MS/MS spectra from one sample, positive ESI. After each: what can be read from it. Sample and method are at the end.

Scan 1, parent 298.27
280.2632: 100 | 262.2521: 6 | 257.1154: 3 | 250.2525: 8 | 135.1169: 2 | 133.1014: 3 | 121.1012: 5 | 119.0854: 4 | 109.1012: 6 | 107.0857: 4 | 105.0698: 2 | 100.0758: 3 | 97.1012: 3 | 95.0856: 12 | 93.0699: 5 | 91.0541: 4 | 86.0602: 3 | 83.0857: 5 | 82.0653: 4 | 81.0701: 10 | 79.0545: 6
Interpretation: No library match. No confident formula. By mass alone: 95.0856 C7H11+, 93.0699 C7H9+, 83.0857 C6H11+, 81.0701 C6H9+, 79.0545 C6H7+. Elutes at 582 s.

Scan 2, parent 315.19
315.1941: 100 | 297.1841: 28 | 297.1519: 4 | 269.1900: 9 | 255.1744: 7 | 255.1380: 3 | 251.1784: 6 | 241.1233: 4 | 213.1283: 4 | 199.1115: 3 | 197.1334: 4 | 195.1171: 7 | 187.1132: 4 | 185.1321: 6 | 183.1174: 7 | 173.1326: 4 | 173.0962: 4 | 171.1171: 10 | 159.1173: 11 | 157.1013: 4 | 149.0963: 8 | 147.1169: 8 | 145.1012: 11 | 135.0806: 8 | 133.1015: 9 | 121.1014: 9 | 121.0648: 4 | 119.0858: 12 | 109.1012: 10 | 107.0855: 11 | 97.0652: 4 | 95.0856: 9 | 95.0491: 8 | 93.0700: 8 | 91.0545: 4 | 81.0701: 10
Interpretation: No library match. No confident formula. By mass alone: 173.1326 C13H17+, 171.1171 C13H15+, 159.1173 C12H15+, 149.0963 C10H13O+, 147.1169 C11H15+, 135.0806 C9H11O+, 121.1014 C9H13+, 121.0648 C8H9O+, 119.0858 C9H11+, 109.1012 C8H13+, 107.0855 C8H11+, 97.0652 C6H9O+, 95.0856 C7H11+, 95.0491 C6H7O+, 93.0700 C7H9+, 91.0545 C7H7+, 81.0701 C6H9+. Elutes at 589 s.

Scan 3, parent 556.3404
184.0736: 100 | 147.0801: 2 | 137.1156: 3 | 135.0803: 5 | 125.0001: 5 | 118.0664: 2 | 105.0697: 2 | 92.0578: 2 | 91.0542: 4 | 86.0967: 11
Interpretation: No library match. No confident formula. By mass alone: 135.0803 C9H11O+, 86.0967 C5H12N+. Elutes at 593 s.

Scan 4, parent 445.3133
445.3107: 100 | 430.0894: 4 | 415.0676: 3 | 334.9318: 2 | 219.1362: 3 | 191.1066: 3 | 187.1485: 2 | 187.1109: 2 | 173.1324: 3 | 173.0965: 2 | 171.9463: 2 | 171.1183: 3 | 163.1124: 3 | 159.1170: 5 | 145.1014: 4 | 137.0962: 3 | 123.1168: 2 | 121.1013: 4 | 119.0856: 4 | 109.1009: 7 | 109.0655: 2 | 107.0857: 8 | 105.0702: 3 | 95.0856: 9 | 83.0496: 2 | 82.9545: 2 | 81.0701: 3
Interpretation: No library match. No confident formula. By mass alone: 173.1324 C13H17+, 163.1124 C11H15O+, 159.1170 C12H15+, 137.0962 C9H13O+, 123.1168 C9H15+, 121.1013 C9H13+, 119.0856 C9H11+, 109.1009 C8H13+, 107.0857 C8H11+, 105.0702 C8H9+, 95.0856 C7H11+, 83.0496 C5H7O+, 81.0701 C6H9+. Elutes at 621 s.

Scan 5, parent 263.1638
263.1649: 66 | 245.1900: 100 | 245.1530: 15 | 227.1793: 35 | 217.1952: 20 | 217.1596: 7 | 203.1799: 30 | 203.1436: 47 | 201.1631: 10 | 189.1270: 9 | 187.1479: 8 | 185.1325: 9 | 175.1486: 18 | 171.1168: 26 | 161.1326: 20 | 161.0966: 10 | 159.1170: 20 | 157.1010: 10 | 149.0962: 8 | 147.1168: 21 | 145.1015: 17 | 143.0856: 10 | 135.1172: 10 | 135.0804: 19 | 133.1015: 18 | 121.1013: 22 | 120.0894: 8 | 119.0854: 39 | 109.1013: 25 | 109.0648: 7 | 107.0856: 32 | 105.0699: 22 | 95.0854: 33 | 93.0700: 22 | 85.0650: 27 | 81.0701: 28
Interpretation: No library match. No confident formula. By mass alone: 171.1168 C13H15+, 161.1326 C12H17+, 159.1170 C12H15+, 149.0962 C10H13O+, 147.1168 C11H15+, 143.0856 C11H11+, 135.1172 C10H15+, 135.0804 C9H11O+, 121.1013 C9H13+, 119.0854 C9H11+, 109.1013 C8H13+, 109.0648 C7H9O+, 107.0856 C8H11+, 105.0699 C8H9+, 95.0854 C7H11+, 93.0700 C7H9+, 85.0650 C5H9O+, 81.0701 C6H9+. Elutes at 625 s.

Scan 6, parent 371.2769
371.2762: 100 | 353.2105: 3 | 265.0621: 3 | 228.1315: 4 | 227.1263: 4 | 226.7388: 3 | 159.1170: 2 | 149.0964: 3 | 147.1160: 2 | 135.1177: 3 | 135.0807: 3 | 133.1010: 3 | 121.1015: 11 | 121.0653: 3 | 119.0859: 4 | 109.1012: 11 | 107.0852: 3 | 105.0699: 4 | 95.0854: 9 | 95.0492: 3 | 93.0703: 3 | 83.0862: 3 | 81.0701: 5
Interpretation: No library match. No confident formula. By mass alone: 159.1170 C12H15+, 149.0964 C10H13O+, 135.0807 C9H11O+, 121.1015 C9H13+, 121.0653 C8H9O+, 119.0859 C9H11+, 109.1012 C8H13+, 107.0852 C8H11+, 105.0699 C8H9+, 95.0854 C7H11+, 95.0492 C6H7O+, 93.0703 C7H9+, 83.0862 C6H11+, 81.0701 C6H9+. Elutes at 640 s.

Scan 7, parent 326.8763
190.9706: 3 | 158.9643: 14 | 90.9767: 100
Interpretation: Probably not a sample metabolite as such: salt cluster ion, C2H4O4Cl2F3Na3K+. Elutes at 783 s.

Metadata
Source given for the study: environmental samples
Mass spectrometer: Q Exactive
Preparation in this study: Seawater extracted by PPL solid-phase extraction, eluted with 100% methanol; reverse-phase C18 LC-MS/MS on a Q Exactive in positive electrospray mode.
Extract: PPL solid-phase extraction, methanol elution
Material: seawater dissolved organic matter
Latitude and longitude as deposited: 34.85 N, 121.51 W
Method: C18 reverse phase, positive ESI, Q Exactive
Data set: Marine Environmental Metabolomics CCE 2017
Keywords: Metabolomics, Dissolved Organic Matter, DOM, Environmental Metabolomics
